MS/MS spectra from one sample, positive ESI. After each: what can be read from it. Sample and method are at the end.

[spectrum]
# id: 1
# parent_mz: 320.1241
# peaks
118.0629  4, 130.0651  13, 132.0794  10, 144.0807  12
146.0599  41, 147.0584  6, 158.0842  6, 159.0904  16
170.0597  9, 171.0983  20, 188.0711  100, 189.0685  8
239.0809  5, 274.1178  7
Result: [M+H]+ of C15H17N3O5; a weak lead is aspartyltryptophan, NC(CC(=O)O)C(=O)NC(Cc1c[nH]c2ccccc12)C(=O)O or something close to it. Class: Carboxylic acids and derivatives. Observed at 1.9 min.
Assigned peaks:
  130.0651 C9H8N+
  144.0807 C10H10N+
  146.0599 C9H8NO+
  159.0904 C10H11N2+
  170.0597 C11H8NO+
  188.0711 C11H10NO2+
  239.0809 C14H11N2O2+ (CH7NO3 lost)
  274.1178 C14H16N3O3+ (CH2O2 lost)
Chance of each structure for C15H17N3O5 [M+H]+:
  0.62 aspartyltryptophan, NC(CC(=O)O)C(=O)NC(Cc1c[nH]c2ccccc12)C(=O)O
  0.04 NC(CC(=O)NC(Cc1c[nH]c2ccccc12)C(=O)O)C(=O)O
  0.34 something else

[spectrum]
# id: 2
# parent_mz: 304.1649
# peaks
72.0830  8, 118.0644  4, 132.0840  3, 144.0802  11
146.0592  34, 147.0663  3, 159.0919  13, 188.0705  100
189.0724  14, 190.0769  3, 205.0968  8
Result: [M+H]+ of C16H21N3O3; a weak lead is Val-trp, CC(C)C(N)C(=O)NC(Cc1c[nH]c2ccccc12)C(=O)O or something close to it. Class: Carboxylic acids and derivatives. Observed at 2.9 min.
Assigned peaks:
  144.0802 C10H10N+
  146.0592 C9H8NO+
  159.0919 C10H11N2+
  188.0705 C11H10NO2+
  205.0968 C11H13N2O2+ (C5H9NO lost)
Chance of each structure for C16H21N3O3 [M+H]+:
  0.63 Val-trp, CC(C)C(N)C(=O)NC(Cc1c[nH]c2ccccc12)C(=O)O
  0.07 2-(2-aminopentanoylamino)-3-(1H-indol-3-yl)propanoic acid, CCCC(N)C(=O)NC(Cc1c[nH]c2ccccc12)C(=O)O
  0.04 tryptophylvaline, CC(C)C(NC(=O)C(N)Cc1c[nH]c2ccccc12)C(=O)O
  0.26 something else

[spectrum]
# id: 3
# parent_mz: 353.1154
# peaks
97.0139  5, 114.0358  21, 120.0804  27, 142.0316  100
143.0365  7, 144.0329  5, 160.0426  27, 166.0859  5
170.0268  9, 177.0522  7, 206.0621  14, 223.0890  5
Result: Ion C16H21N2O5S+, likely [M+H]+ of C16H20N2O5S; structure open. Class: Carboxylic acids and derivatives. Observed at 4.0 min.
Assigned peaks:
  97.0139 CH5O5+
  120.0804 C8H10N+
  142.0316 C6H8NOS+
  160.0426 C6H10NO2S+
  166.0859 C9H12NO2+
  170.0268 C7H8NO2S+
  206.0621 C11H12NOS+
  223.0890 C11H15N2OS+

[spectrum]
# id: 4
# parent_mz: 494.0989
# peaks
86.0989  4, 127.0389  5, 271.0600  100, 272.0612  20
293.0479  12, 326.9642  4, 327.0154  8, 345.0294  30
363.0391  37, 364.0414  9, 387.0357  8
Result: Formula candidates: C18H24NO13S+ 0.24. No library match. Observed at 4.5 min.

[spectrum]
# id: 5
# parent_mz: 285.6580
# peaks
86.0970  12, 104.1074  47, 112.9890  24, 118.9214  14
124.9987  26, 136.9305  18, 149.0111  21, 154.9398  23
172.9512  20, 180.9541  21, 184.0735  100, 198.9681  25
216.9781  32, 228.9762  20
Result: No formula scored well. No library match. Observed at 7.0 min.

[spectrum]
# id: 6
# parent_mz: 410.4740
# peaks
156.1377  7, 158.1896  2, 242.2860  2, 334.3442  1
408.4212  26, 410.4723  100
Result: Tentative composition C28H60N+. A better scan would help confirm this. Observed at 11.0 min.

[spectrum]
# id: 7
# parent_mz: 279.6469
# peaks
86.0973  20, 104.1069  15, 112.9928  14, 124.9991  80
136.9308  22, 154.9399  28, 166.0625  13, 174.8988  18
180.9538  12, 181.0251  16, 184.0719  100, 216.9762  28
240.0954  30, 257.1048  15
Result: No formula scored well. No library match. Observed at 13.2 min.

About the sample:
Source given for the study: food metagenome
MS platform: maXis
Sample: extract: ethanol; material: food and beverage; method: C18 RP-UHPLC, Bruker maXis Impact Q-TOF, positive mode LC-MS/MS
Dataset: Global Foodomics dataset 3500
